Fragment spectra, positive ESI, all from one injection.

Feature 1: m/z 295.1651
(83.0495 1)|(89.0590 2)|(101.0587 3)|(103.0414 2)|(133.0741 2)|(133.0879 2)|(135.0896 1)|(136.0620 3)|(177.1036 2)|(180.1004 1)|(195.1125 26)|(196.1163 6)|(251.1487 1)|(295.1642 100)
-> Ion formula probably C15H23N2O4+. Observed at 133 s.
Peak formulas, by exact mass: 83.0495 = C5H7O+; 101.0587 = C5H9O2+ (loss of C10H14N2O2); 136.0620 = C7H8N2O+•; 180.1004 = C10H14NO2+ (loss of C5H9NO2); 195.1125 = C10H15N2O2+ (loss of C5H8O2); 295.1642 = C15H23N2O4+ precursor

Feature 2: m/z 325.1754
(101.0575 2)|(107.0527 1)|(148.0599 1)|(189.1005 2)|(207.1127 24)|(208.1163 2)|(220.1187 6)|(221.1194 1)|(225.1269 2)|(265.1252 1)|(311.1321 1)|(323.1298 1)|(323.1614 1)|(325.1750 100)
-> Ion formula probably C16H25N2O5+. A better scan would help confirm this. Observed at 132 s.
Peak formulas, by exact mass: 148.0599 = C5H10NO4+ (loss of C11H15NO); 189.1005 = C11H13N2O+ (loss of C5H12O4); 207.1127 = C11H15N2O2+ (loss of C5H10O3); 220.1187 = C12H16N2O2+•; 325.1750 = C16H25N2O5+ precursor

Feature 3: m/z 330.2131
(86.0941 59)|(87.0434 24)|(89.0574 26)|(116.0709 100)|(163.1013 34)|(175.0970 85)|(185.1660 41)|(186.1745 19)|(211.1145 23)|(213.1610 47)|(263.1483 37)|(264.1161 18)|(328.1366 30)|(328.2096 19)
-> Fragments with one fitting formula: 116.0709 C5H10NO2+, 87.0434 C4H7O2+. Observed at 136 s.

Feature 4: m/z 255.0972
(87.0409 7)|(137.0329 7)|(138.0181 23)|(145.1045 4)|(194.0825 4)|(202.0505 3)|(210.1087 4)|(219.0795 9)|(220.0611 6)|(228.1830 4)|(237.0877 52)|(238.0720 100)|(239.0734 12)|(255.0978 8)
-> Ion formula C11H15N2O5+; adduct and structure open. A better scan would help confirm this. Observed at 137 s.

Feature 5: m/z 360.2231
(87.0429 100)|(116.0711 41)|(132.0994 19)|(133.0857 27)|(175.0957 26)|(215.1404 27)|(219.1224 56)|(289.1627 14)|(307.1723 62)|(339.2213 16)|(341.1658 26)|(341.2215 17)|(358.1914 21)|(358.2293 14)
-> Fragments with one fitting formula: 133.0857 C6H13O3+, 116.0711 C5H10NO2+, 87.0429 C4H7O2+. Often a marker: 133.0857 (polyethylene glycol unit); isomers are possible. Observed at 133 s.

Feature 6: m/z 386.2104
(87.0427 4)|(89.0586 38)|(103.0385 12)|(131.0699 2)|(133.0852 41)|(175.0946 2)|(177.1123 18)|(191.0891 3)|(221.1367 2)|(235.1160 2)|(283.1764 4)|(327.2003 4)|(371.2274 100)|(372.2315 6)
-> Probably not a sample metabolite as such: magnesium adduct ion, MgC13H34N2O9+. A better scan would help confirm this. Observed at 152 s.

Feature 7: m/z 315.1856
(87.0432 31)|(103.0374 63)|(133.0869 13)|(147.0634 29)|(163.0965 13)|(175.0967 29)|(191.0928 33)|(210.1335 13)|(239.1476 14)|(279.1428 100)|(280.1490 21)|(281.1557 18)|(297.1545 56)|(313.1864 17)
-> Fragments with one fitting formula: 87.0432 C4H7O2+. Observed at 126 s.

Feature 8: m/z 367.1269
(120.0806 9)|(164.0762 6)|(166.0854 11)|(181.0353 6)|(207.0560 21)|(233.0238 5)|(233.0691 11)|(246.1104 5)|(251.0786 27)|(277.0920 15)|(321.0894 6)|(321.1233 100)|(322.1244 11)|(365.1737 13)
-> C20H19N2O5+; most likely C20H18N2O5 as [M+H]+. No structure assigned. A better scan would help confirm this. Observed at 128 s.
Peak formulas, by exact mass: 120.0806 = C8H10N+; 166.0854 = C9H12NO2+; 233.0691 = C15H9N2O+ (loss of C5H10O4); 246.1104 = C14H16NO3+ (loss of C6H3NO2); 251.0786 = C12H13NO5+•; 277.0920 = C14H15NO5+•; 321.1233 = C19H17N2O3+ (loss of CH2O2)

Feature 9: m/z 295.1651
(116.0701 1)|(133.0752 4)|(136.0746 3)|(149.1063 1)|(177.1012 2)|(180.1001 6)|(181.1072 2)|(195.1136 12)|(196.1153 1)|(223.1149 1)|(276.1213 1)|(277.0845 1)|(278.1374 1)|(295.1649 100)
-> C15H23N2O4+; most likely C15H22N2O4 as [M+H]+. No structure assigned. Observed at 134 s.
Peak formulas, by exact mass: 116.0701 = C5H10NO2+ (loss of C10H13NO2); 133.0752 = C8H9N2+ (loss of C7H14O4); 136.0746 = C8H10NO+ (loss of C7H13NO3); 149.1063 = C9H13N2+ (loss of C6H10O4); 177.1012 = C10H13N2O+ (loss of C5H10O3); 180.1001 = C10H14NO2+ (loss of C5H9NO2); 278.1374 = C15H20NO4+ (loss of NH3); 295.1649 = C15H23N2O4+ precursor

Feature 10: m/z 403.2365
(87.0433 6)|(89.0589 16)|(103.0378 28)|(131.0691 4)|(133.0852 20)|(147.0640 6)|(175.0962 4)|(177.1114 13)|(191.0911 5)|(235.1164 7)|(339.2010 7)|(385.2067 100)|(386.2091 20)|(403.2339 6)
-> Probably not a sample metabolite as such: magnesium adduct ion, MgC14H36N4O6Na+. Observed at 151 s.

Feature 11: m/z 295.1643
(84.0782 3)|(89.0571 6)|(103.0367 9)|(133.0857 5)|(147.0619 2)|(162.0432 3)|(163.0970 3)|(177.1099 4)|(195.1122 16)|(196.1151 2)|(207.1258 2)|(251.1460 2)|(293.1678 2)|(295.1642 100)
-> Ion formula probably C15H23N2O4+. A better scan would help confirm this. Observed at 132 s.

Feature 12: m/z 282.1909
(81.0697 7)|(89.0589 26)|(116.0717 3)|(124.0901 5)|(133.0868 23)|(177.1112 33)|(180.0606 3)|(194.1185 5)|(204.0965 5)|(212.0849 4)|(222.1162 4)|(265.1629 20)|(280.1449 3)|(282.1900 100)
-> Ion formula C12H28NO6+; adduct and structure open. A better scan would help confirm this. Observed at 146 s.
Peak formulas, by exact mass: 81.0697 = C6H9+; 89.0589 = C4H9O2+ (loss of C8H19NO4); 177.1112 = C8H17O4+ (loss of C4H11NO2); 265.1629 = C12H25O6+ (loss of NH3); 282.1900 = C12H28NO6+ precursor

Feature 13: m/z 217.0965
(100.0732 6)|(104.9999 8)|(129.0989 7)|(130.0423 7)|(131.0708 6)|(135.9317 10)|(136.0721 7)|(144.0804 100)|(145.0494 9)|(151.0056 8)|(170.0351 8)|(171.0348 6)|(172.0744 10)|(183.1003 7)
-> Formula candidates: C12H13N2O2+ 0.52. If C12H13N2O2+: main product ions: 172.0744 C11H10NO+, 144.0804 C10H10N+. Precursor loses CH3NO to 172.0744. Observed at 124 s.

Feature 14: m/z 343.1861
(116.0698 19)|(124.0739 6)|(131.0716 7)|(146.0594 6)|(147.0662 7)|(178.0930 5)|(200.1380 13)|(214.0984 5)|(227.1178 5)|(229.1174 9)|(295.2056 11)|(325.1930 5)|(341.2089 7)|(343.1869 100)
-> Ion formula C16H27N2O6+; adduct and structure open. A better scan would help confirm this. Observed at 134 s.

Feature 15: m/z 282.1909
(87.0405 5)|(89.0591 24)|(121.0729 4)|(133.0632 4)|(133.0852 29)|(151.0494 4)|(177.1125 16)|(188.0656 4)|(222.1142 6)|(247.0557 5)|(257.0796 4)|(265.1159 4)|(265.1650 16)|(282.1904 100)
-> Ion formula probably C12H28NO6+. Observed at 144 s.
Peak formulas, by exact mass: 89.0591 = C4H9O2+ (loss of C8H19NO4); 133.0632 = C9H9O+ (loss of C3H19NO5); 133.0852 = C6H13O3+ (loss of C6H15NO3); 265.1650 = C12H25O6+ (loss of NH3); 282.1904 = C12H28NO6+ precursor

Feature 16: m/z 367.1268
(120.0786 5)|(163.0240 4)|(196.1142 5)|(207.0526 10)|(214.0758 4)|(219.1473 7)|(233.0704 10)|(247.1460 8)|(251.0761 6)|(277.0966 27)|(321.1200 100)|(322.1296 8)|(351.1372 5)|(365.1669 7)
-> Ion formula probably C20H19N2O5+. A better scan would help confirm this. Observed at 129 s.
Peak formulas, by exact mass: 207.0526 = C10H9NO4+•; 233.0704 = C15H9N2O+ (loss of C5H10O4); 247.1460 = C19H19+ (loss of CN2O5); 277.0966 = C17H13N2O2+ (loss of C3H6O3); 321.1200 = C19H17N2O3+ (loss of CH2O2)

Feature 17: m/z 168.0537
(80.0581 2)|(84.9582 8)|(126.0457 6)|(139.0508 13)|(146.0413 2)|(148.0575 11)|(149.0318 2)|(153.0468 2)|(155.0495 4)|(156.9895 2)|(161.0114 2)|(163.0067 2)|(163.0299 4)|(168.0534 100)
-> Not annotated. Observed at 131 s.

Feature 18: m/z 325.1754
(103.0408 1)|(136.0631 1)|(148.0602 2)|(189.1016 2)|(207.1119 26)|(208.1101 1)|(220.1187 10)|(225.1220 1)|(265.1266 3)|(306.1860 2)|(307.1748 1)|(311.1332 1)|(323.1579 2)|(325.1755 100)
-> Ion formula probably C16H25N2O5+. A better scan would help confirm this. Observed at 133 s.
Peak formulas, by exact mass: 148.0602 = C5H10NO4+ (loss of C11H15NO); 189.1016 = C11H13N2O+ (loss of C5H12O4); 207.1119 = C11H15N2O2+ (loss of C5H10O3); 208.1101 = C15H14N+ (loss of CH11NO5); 220.1187 = C12H16N2O2+•; 225.1220 = C11H17N2O3+ (loss of C5H8O2); 325.1755 = C16H25N2O5+ precursor

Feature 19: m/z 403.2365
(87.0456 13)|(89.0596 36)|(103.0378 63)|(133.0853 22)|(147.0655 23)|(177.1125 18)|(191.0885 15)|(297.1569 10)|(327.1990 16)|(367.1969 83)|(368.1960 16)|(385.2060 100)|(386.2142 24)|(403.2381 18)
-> Reads as metal adduct ion. Observed at 148 s.

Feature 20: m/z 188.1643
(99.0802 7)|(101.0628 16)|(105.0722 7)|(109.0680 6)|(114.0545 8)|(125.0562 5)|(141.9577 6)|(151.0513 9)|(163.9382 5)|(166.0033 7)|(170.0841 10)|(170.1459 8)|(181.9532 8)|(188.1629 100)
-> Ion formula probably C10H22NO2+. This spectrum alone may not be enough to confirm it. Observed at 124 s.

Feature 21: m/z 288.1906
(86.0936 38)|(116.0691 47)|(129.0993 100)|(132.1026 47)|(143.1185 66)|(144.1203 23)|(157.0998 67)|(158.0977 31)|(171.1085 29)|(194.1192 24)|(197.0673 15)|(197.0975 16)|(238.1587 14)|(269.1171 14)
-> Ion formula probably C13H26N3O4+. A better scan would help confirm this. Observed at 135 s.

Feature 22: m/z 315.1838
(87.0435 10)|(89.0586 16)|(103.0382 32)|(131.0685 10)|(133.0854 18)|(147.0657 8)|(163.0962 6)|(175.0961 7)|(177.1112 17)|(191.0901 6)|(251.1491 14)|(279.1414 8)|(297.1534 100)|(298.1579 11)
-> Probably not a sample metabolite as such: magnesium adduct ion, MgC15H31O3S+. Observed at 129 s.

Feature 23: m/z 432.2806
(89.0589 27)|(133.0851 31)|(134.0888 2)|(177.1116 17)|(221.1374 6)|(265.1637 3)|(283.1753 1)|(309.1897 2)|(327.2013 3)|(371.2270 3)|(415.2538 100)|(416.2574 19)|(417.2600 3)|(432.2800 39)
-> [M+NH4]+ of C18H38O10, probably Nonaethylene glycol, OCCOCCOCCOCCOCCOCCOCCOCCOCCO. Class: Organooxygen compounds. Observed at 155 s.
Candidates for C18H38O10 [M+NH4]+, with the chance of each: Nonaethylene glycol, OCCOCCOCCOCCOCCOCCOCCOCCOCCO (0.87); other (0.13)
Peak formulas, by exact mass: 89.0589 = C4H9O2+; 133.0851 = C6H13O3+; 177.1116 = C8H17O4+; 221.1374 = C10H21O5+; 415.2538 = C18H39O10+ (loss of NH3); 432.2800 = C18H42NO10+ precursor

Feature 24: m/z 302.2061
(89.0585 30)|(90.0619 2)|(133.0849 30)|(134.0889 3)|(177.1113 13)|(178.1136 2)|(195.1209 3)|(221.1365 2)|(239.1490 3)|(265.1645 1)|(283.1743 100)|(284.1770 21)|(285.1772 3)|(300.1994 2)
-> Probably not a sample metabolite as such: magnesium adduct ion, MgC16H31O2Na+. Observed at 128 s.

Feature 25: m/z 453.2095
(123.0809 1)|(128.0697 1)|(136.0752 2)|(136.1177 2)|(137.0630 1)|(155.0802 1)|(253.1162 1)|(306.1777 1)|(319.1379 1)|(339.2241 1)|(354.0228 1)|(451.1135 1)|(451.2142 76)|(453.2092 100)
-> Ion formula C18H38KO10+; adduct and structure open. Another ion of the same compound would help confirm this. Observed at 155 s.

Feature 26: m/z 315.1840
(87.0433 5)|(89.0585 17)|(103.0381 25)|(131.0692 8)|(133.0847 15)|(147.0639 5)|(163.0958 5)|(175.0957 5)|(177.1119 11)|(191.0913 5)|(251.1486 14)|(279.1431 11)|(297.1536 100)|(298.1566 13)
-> Probably not a sample metabolite as such: magnesium adduct ion, MgC15H31O3S+. Observed at 130 s.

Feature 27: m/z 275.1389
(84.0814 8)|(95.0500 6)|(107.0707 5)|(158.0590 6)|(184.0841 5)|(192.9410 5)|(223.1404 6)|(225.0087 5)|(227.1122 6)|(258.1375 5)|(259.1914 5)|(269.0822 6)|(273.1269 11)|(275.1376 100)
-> Ion formula probably C15H19N2O3+. A better scan would help confirm this. Observed at 145 s.

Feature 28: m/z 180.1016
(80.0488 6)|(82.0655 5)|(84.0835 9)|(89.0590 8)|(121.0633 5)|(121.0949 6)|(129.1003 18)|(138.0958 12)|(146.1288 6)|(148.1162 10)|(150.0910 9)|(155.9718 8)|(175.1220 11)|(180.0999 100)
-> C10H14NO2+; most likely C10H13NO2 as [M+H]+. No structure assigned. Observed at 139 s.

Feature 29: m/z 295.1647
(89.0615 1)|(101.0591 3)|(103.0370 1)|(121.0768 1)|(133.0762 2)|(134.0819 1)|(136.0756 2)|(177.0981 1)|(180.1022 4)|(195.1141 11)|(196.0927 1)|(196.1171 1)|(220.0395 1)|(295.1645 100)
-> Ion formula probably C15H23N2O4+. A better scan would help confirm this. Observed at 133 s.

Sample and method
Organism: Homo sapiens
Instrument: maXis
Study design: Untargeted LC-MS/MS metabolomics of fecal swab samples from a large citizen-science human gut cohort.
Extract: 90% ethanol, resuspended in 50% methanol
Clinical group: healthy
Material: feces
Title: AmericanGut3K dataset
Tags: Fecal
